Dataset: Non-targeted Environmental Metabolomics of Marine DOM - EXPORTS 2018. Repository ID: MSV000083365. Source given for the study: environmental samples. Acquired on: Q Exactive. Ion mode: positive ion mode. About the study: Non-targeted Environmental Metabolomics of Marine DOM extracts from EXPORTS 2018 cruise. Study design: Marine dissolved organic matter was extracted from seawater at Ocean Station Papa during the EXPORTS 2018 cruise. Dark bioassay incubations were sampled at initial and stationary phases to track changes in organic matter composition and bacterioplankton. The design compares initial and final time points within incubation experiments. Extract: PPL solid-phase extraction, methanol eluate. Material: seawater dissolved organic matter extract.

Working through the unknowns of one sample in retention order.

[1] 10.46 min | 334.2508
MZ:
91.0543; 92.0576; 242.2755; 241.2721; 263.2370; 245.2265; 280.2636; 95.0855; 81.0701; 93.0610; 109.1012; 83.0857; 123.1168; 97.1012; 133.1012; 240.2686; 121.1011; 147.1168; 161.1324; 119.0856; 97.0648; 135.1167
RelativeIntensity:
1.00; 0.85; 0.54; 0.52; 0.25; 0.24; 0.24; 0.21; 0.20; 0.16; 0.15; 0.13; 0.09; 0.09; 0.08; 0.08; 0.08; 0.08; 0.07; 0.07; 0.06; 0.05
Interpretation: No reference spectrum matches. No formula scored well. Small ions: 161.1324 C12H17+, 147.1168 C11H15+, 135.1167 C10H15+, 133.1012 C10H13+, 123.1168 C9H15+, 121.1011 C9H13+, 119.0856 C9H11+, 109.1012 C8H13+, 97.1012 C7H13+, 97.0648 C6H9O+, 95.0855 C7H11+, 91.0543 C7H7+, 83.0857 C6H11+, 81.0701 C6H9+. Commonly read as 91.0543 (benzyl or tropylium), though other structures fit.

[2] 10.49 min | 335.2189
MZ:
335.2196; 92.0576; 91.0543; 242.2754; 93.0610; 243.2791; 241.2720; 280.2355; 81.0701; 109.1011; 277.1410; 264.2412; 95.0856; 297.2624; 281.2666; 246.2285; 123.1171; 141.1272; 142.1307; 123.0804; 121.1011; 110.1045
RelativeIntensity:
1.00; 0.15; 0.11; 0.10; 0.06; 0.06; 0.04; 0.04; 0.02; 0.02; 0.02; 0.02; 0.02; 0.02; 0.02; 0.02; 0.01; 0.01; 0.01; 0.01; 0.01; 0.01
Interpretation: Ion formula C18H32NaO4+; adduct and structure open. This scan alone may not settle the call.

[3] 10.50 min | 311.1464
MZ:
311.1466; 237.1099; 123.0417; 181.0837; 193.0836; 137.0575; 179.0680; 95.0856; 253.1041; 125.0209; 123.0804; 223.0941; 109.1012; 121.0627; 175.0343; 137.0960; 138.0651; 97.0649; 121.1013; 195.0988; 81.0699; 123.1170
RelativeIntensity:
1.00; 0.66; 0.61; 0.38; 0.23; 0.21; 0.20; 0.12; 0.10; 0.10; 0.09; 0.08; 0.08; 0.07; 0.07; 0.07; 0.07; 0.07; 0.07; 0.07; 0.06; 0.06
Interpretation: C14H24NaO6+; most likely C14H24O6 as [M+Na]+. No structure assigned.
Peak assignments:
  81.0699: C6H9+
  95.0856: C7H11+
  97.0649: C6H9O+
  109.1012: C8H13+
  121.0627: C6H10NaO+
  121.1013: C9H13+
  123.0417: C5H8NaO2+
  123.1170: C9H15+
  125.0209: C4H6NaO3+
  137.0575: C6H10NaO2+
  137.0960: C9H13O+
  179.0680: C8H12NaO3+
  181.0837: C8H14NaO3+
  193.0836: C9H14NaO3+
  195.0988: C9H16NaO3+
  223.0941: C10H16NaO4+ (C4H8O2 lost)
  237.1099: C11H18NaO4+ (C3H6O2 lost)
  253.1041: C11H18NaO5+ (C3H6O lost)
  311.1466: precursor
